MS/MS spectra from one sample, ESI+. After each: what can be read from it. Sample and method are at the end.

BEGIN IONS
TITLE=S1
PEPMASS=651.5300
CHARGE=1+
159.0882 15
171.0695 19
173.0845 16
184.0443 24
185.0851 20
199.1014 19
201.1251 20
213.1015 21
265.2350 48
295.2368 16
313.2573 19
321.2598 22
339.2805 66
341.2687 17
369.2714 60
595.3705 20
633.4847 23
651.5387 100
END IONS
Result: Tentative composition C43H71O4+. A better scan would help confirm this. Much of the strong signal is not assigned to this ion. Retention time: 24.6 min.

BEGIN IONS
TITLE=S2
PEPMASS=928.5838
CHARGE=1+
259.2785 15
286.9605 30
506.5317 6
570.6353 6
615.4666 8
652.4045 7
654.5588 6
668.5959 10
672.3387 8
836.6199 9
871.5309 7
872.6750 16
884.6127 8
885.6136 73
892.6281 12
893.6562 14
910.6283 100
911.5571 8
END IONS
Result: Tentative composition C49H87NO13P+. A better scan would help confirm this. Retention time: 24.6 min.

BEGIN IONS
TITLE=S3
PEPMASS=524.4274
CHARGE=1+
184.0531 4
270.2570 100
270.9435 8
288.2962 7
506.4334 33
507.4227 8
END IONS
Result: Tentative composition C31H58NO5+. A better scan would help confirm this. Confidence 0.75. Retention time: 24.6 min.

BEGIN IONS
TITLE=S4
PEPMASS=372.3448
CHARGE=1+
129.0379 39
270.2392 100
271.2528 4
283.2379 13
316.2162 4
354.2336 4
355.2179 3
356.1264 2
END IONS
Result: Tentative composition C22H46NO3+. A better scan would help confirm this. Confidence 0.89. Retention time: 24.7 min.
Peaks: 270.2392: C16H32NO2+

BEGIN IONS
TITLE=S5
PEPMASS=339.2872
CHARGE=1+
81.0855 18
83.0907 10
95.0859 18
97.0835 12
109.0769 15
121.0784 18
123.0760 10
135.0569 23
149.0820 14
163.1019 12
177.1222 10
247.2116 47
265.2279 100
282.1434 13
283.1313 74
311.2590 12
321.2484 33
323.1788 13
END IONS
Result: Tentative composition C21H39O3+. A better scan would help confirm this. Much of the strong signal is not assigned to this ion. Retention time: 24.7 min.

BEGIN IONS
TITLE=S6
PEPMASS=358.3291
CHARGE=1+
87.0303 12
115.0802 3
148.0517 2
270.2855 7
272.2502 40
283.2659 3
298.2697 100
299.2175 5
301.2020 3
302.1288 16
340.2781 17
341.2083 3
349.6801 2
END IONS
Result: Tentative composition C21H44NO3+. A better scan would help confirm this. Confidence 0.73. Retention time: 24.7 min.
Peaks: 298.2697: C18H36NO2+ (loss of C3H8O)

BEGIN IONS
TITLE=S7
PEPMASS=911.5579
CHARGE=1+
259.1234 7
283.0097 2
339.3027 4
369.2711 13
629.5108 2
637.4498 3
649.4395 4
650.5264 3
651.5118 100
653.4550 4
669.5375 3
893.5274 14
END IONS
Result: Probably PI 40:6, C49H83O13P, as [M+H]+. A better scan would help confirm this. Confidence 0.70. Retention time: 24.8 min.
Peaks: 339.3027: C25H39+; 649.4395: C34H66O9P+

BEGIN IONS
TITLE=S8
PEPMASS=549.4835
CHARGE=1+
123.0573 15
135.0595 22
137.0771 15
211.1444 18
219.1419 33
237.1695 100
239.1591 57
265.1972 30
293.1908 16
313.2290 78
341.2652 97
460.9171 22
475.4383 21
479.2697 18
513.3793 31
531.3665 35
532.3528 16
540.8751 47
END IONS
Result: Tentative composition C35H65O4+. A better scan would help confirm this. Retention time: 24.8 min.

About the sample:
Species: Homo sapiens
Instrument: LTQ Orbitrap Velos
Preparation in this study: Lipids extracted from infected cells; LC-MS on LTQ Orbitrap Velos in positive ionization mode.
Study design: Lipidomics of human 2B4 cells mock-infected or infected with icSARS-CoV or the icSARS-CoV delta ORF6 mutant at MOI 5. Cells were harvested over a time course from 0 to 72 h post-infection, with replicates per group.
Run details: strain: 2B4; time: 60 h post-infection; method: lipidomics, positive ionization, LTQ Orbitrap Velos; treatment: icSARS-CoV infection; dose: MOI 5; material: cells
Study: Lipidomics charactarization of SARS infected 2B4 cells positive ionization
